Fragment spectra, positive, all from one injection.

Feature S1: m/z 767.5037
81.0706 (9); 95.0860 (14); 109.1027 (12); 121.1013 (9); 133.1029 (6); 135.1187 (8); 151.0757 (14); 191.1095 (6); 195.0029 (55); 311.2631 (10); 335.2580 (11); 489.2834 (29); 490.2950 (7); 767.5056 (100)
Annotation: Low-mass fragments fit 121.1013 C9H13+, 95.0860 C7H11+, 81.0706 C6H9+. tR 384 s.

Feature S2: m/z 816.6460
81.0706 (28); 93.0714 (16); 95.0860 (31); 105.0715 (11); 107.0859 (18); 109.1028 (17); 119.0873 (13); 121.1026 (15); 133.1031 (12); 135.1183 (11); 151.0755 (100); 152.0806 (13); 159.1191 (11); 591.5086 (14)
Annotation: Low-mass fragments fit 107.0859 C8H11+, 95.0860 C7H11+, 81.0706 C6H9+. tR 392 s.

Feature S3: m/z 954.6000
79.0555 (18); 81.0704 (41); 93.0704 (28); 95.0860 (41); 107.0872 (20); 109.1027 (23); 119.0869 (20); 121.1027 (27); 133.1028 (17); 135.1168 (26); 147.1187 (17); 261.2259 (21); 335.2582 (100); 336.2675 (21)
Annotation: Low-mass fragments fit 135.1168 C10H15+, 95.0860 C7H11+, 93.0704 C7H9+, 81.0704 C6H9+. tR 398 s.

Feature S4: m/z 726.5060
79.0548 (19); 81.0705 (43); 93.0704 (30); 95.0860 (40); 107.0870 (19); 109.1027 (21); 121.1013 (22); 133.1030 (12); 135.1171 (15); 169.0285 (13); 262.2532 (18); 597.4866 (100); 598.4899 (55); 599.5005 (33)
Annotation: Composition C40H73NO8P+; not identified further. tR 395 s.
Peak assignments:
- 262.2532 C18H32N+
- 135.1171 C10H15+
- 121.1013 C9H13+
- 95.0860 C7H11+
- 93.0704 C7H9+
- 81.0705 C6H9+
- 79.0548 C6H7+

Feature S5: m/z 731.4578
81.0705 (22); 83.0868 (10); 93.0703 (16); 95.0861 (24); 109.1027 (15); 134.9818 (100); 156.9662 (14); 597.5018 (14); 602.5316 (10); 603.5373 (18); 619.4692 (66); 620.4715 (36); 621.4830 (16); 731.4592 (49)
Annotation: Low-mass fragments fit 95.0861 C7H11+, 93.0703 C7H9+, 81.0705 C6H9+. tR 402 s.

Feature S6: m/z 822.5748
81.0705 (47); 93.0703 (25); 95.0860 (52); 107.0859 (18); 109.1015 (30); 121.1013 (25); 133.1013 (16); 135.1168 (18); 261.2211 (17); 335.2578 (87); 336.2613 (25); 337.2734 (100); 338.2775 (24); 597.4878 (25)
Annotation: Low-mass fragments fit 135.1168 C10H15+, 133.1013 C10H13+, 121.1013 C9H13+, 109.1015 C8H13+, 107.0859 C8H11+, 95.0860 C7H11+, 93.0703 C7H9+, 81.0705 C6H9+. tR 394 s.

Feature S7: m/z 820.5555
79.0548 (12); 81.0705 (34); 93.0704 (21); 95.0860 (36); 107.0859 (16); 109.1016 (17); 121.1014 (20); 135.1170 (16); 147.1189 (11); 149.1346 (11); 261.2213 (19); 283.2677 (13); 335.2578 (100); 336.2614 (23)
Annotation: Low-mass fragments fit 135.1170 C10H15+, 121.1014 C9H13+, 109.1016 C8H13+, 107.0859 C8H11+, 95.0860 C7H11+, 93.0704 C7H9+, 81.0705 C6H9+, 79.0548 C6H7+. tR 383 s.

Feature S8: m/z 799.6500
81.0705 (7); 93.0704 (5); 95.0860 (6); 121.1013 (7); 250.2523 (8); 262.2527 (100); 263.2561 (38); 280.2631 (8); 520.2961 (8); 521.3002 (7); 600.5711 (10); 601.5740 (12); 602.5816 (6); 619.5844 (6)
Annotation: Probably HexCer 40:2;O3, C46H87NO9, as [M+H]+. What was isolated is the M+1 isotope of that ion. tR 385 s.

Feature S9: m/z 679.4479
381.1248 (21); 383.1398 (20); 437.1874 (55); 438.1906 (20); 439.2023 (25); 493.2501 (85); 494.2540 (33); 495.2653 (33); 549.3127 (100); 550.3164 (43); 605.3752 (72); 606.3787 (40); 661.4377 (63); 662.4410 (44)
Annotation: Ion formula probably C42H64O5P+. A better scan would help confirm this. tR 394 s.
Peak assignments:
- 661.4377 C42H62O4P+ loss of H2O
- 605.3752 C38H54O4P+ loss of C4H10O
- 549.3127 C34H46O4P+
- 495.2653 C30H40O4P+
- 493.2501 C30H38O4P+
- 439.2023 C26H32O4P+
- 437.1874 C26H30O4P+
- 383.1398 C22H24O4P+
- 381.1248 C22H22O4P+

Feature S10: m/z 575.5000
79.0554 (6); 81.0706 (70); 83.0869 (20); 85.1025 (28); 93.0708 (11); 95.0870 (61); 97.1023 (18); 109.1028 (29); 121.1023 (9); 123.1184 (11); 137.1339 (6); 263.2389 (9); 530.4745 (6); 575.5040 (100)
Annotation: Low-mass fragments fit 93.0708 C7H9+, 81.0706 C6H9+. tR 409 s.

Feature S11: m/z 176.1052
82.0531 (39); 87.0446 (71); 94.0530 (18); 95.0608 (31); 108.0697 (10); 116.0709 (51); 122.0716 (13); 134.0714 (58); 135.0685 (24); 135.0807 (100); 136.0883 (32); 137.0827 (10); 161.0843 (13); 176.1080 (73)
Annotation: Ion formula probably C11H14NO+. tR 412 s.

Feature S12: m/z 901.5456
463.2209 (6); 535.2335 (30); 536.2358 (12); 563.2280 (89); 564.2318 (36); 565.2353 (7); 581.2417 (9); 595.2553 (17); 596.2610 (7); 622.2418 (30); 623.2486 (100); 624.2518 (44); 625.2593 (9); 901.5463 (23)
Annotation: Ion formula probably C55H73N4O7+. tR 415 s.
Structure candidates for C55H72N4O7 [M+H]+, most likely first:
- C=CC1=C(C)C2=NC1=CC1=NC(=C(CC)C1=CO)C=c1[nH]c3c(c1C)C(=O)C(O)(C(=O)OC)C=3C1=NC(=C2)C(C)C1CCC(=O)OCC=C(C)CCCC(C)CCCC(C)CCCC(C)C, p=27%
- something else, p=73%
Peak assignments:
- 901.5463 C55H73N4O7+ (precursor)
- 623.2486 C35H35N4O7+
- 622.2418 C35H34N4O7+•
- 595.2553 C34H35N4O6+
- 581.2417 C33H33N4O6+
- 563.2280 C33H31N4O5+
- 535.2335 C32H31N4O4+
- 463.2209 C22H31N4O7+

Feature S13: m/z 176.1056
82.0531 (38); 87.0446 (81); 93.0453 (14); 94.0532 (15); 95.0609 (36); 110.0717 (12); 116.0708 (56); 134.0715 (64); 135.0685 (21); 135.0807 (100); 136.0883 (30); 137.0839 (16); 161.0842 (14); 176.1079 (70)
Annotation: Ion formula probably C11H14NO+. tR 390 s.

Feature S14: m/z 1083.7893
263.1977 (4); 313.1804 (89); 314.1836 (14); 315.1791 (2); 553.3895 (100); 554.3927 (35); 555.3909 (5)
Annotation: Ion formula probably C60H116NaO10S2+. Another ion of the same compound would help confirm this. Much of the strong signal is not assigned to this ion. tR 399 s.

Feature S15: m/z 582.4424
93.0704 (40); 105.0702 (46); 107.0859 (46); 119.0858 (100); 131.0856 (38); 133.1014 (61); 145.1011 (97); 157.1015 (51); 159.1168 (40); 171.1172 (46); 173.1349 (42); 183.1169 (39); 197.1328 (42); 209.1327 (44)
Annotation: Formula candidates: C39H56N3O+ 0.25. Low-mass fragments fit 171.1172 C13H15+, 159.1168 C12H15+, 157.1015 C12H13+, 145.1011 C11H13+, 133.1014 C10H13+, 131.0856 C10H11+, 119.0858 C9H11+, 107.0859 C8H11+, 105.0702 C8H9+, 93.0704 C7H9+. tR 391 s.

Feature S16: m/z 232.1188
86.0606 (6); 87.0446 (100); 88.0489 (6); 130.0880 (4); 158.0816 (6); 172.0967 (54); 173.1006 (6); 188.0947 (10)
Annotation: [M+H]+ of C10H17NO5; best candidate, uncertain: 2-[acetyl(2-acetyloxyethyl)amino]ethyl acetate, CC(=O)OCCN(CCOC(C)=O)C(C)=O. tR 409 s.
Structure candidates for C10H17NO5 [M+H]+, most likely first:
- 2-[acetyl(2-acetyloxyethyl)amino]ethyl acetate, CC(=O)OCCN(CCOC(C)=O)C(C)=O, p=52%
- something else, p=48%
Peak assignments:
- 172.0967 C8H14NO3+ loss of C2H4O2
- 158.0816 C7H12NO3+ loss of C3H6O2
- 87.0446 C4H7O2+
- 86.0606 C4H8NO+

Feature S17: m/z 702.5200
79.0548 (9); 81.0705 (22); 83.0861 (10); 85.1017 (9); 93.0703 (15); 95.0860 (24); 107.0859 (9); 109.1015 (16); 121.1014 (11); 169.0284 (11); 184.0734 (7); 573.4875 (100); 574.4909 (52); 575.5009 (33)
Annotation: Low-mass fragments fit 121.1014 C9H13+, 109.1015 C8H13+, 107.0859 C8H11+, 95.0860 C7H11+, 93.0703 C7H9+, 85.1017 C6H13+, 83.0861 C6H11+, 81.0705 C6H9+, 79.0548 C6H7+. tR 393 s.

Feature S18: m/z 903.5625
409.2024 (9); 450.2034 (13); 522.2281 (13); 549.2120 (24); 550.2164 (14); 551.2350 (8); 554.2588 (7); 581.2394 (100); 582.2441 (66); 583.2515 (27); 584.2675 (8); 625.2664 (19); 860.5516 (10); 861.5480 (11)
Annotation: Ion formula probably C55H75N4O7+. Another ion of the same compound would help confirm this. tR 396 s.
Peak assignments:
- 625.2664 C35H37N4O7+
- 584.2675 C35H38NO7+
- 581.2394 C33H33N4O6+
- 549.2120 C32H29N4O5+
- 522.2281 C33H32NO5+
- 450.2034 C25H28N3O5+

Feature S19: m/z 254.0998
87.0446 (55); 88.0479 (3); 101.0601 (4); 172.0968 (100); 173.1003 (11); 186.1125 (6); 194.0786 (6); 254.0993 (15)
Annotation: [M+Na]+ of C10H17NO5; best candidate, uncertain: 2-[acetyl(2-acetyloxyethyl)amino]ethyl acetate, CC(=O)OCCN(CCOC(C)=O)C(C)=O. tR 404 s.
Structure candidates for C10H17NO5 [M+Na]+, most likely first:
- 2-[acetyl(2-acetyloxyethyl)amino]ethyl acetate, CC(=O)OCCN(CCOC(C)=O)C(C)=O, p=65%
- something else, p=35%
Peak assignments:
- 254.0993 C10H17NNaO5+ (precursor)
- 194.0786 C8H13NNaO3+ loss of C2H4O2
- 186.1125 C9H16NO3+ loss of CHNaO2
- 172.0968 C8H14NO3+ loss of C2H3NaO2
- 101.0601 C5H9O2+
- 87.0446 C4H7O2+

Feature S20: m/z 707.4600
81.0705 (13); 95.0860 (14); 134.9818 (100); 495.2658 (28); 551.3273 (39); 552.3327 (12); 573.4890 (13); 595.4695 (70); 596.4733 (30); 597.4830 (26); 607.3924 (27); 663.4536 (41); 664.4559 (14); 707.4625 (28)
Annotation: Ion C38H69NaO8P+, likely [M+Na]+ of C38H69O8P; structure open. tR 384 s.
Structure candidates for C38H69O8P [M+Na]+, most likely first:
- CCC=CCC=CCC=CCCCCCCCC(=O)OC(COC(=O)CCCCCCCCCCCCCCC)COP(=O)(O)OC, p=17%
- CCCC=CCC=CCCCCCCCC(=O)OC(COC(=O)CCCCCCCC=CCCCCCCCC)COP(=O)(O)OC, p=6%
- CCC=CCC=CCC=CCCCCCCCCCC(=O)OC(COC(=O)CCCCCCCCCCCCC)COP(=O)(O)OC, p=6%
- CCCCC=CCC=CCCCCCCCC(=O)OC(COC(=O)CCCCCCCC=CCCCCCCC)COP(=O)(O)OC, p=3%
- something else, p=68%
Peak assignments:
- 707.4625 C38H69NaO8P+ (precursor)
- 134.9818 CH5NaO4P+
- 95.0860 C7H11+
- 81.0705 C6H9+

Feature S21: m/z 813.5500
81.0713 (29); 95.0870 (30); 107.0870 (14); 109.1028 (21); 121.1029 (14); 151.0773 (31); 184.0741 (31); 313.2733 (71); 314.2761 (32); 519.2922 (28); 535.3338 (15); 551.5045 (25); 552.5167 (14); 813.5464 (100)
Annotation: No confident match or formula. tR 401 s.

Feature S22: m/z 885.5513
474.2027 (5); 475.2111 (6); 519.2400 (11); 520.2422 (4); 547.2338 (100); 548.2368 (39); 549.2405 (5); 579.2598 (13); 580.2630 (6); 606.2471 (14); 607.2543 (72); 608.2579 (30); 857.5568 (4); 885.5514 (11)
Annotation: Ion C55H73N4O6+, likely [M+H]+ of C55H72N4O6; structure open. Class: Tetrapyrroles and derivatives. tR 412 s.
Structure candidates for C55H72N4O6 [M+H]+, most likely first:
- C=CC1=C(C)C2=NC1=CC1=NC(=C(CC)C1=CO)C=c1[nH]c3c(c1C)C(=O)C(C(=O)OC)C=3C1=NC(=C2)C(C)C1CCC(=O)OCC=C(C)CCCC(C)CCCC(C)CCCC(C)C, p=30%
- C=CC1=C(C)C2=NC1=CC1=NC(=CC3=NC4=C(C5=NC(=C2)C(C)C5CCC(=O)OCC=C(C)CCCC(C)CCCC(C)CCCC(C)C)C(O)(C(=O)OC)C(=O)C4=C3C)C(CC)=C1C, p=7%
- C=CC1=C2C=C3N=C(C=c4[nH]c5c(c4C)C(=O)C(C(=O)OC)C=5C4=NC(=CC(=N2)C1=CO)C(C)C4CCC(=O)OCC=C(C)CCCC(C)CCCC(C)CCCC(C)C)C(CC)=C3C, p=4%
- something else, p=59%
Peak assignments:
- 885.5514 C55H73N4O6+ (precursor)
- 857.5568 C54H73N4O5+ loss of CO
- 607.2543 C35H35N4O6+
- 606.2471 C35H34N4O6+•
- 579.2598 C34H35N4O5+
- 547.2338 C33H31N4O4+
- 519.2400 C32H31N4O3+
- 474.2027 C27H28N3O5+

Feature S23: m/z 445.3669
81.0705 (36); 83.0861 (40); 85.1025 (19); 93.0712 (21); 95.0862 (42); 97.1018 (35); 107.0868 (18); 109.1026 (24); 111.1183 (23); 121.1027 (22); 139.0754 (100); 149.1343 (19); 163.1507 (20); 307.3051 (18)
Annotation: Composition C29H49O3+; not identified further. A better scan would help confirm this. tR 389 s.
Peak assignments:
- 139.0754 C8H11O2+
- 97.1018 C7H13+
- 95.0862 C7H11+
- 83.0861 C6H11+
- 81.0705 C6H9+

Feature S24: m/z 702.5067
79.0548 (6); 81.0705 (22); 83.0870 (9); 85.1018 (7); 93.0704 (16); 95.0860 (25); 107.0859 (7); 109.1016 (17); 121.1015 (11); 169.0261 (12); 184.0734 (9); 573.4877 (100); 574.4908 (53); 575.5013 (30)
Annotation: Ion formula probably C38H73NO8P+. tR 387 s.
Peak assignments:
- 573.4877 C37H65O4+
- 184.0734 C5H15NO4P+
- 169.0261 C4H10O5P+
- 121.1015 C9H13+
- 109.1016 C8H13+
- 107.0859 C8H11+
- 95.0860 C7H11+
- 93.0704 C7H9+
- 85.1018 C6H13+
- 81.0705 C6H9+
- 79.0548 C6H7+

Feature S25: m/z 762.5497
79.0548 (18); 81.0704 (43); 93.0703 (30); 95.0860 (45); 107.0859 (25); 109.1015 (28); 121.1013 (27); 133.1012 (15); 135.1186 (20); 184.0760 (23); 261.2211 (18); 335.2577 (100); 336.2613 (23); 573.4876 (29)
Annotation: Low-mass fragments fit 133.1012 C10H13+, 121.1013 C9H13+, 109.1015 C8H13+, 107.0859 C8H11+, 95.0860 C7H11+, 93.0703 C7H9+, 81.0704 C6H9+, 79.0548 C6H7+. tR 383 s.

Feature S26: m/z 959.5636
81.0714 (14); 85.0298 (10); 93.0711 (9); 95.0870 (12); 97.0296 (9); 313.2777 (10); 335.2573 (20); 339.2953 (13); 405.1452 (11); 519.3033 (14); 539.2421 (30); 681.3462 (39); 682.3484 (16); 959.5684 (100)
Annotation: No confident match or formula. tR 403 s.

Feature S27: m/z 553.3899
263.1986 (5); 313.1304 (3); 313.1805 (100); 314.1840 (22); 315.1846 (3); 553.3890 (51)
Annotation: Ion C30H58NaO5S+, likely [M+Na]+ of C30H58O5S; structure open. tR 404 s.
Structure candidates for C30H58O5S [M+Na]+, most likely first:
- Didodecyl 3,3'-sulphinylbispropionate, CCCCCCCCCCCCOC(=O)CC[S+]([O-])CCC(=O)OCCCCCCCCCCCC, p=37%
- something else, p=63%
Peak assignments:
- 553.3890 C30H58NaO5S+ (precursor)
- 313.1805 C15H30NaO3S+
- 263.1986 C15H28NaO2+

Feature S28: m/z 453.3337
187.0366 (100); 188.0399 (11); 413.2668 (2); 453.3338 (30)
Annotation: Ion formula probably C28H46NaO3+. tR 402 s.
Structure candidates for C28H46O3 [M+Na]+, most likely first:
- Cc1c(O)cc2c(c1C=O)OC(C)(CCCC(C)CCCC(C)CCCC(C)C)CC2, p=11%
- Cc1cc(O)c(C=O)c2c1OC(C)(CCCC(C)CCCC(C)CCCC(C)C)CC2, p=10%
- CC(=O)c1c(O)ccc2c1OC(C)(CCCC(C)CCCC(C)CCCC(C)C)CC2, p=6%
- CC(=O)c1cc2c(cc1O)OC(C)(CCCC(C)CCCC(C)CCCC(C)C)CC2, p=4%
- something else, p=69%
Peak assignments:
- 453.3338 C28H46NaO3+ (precursor)
- 187.0366 C9H8NaO3+

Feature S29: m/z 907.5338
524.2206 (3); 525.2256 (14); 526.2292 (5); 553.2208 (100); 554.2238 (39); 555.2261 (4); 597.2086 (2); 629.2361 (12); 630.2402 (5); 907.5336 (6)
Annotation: Ion formula probably C55H72N4NaO6+. tR 414 s.
Structure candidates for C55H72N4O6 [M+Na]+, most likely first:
- Pheophytin-b, C=Cc1c(C)c2cc3nc(c4c5[nH]c(cc6nc(cc1[nH]2)C(C=O)=C6CC)c(C)c5C(=O)C4C(=O)OC)C(CCC(=O)OCC=C(C)CCCC(C)CCCC(C)CCCC(C)C)C3C, p=13%
- something else, p=87%
Peak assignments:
- 907.5336 C55H72N4NaO6+ (precursor)
- 629.2361 C35H34N4NaO6+
- 553.2208 C33H30N4NaO3+

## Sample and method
Organism: Zea mays
Mass spectrometer: Q-Exactive
Method: Q-Exactive LC-MS/MS
Health: healthy
Study: 3D-Maize I
Repository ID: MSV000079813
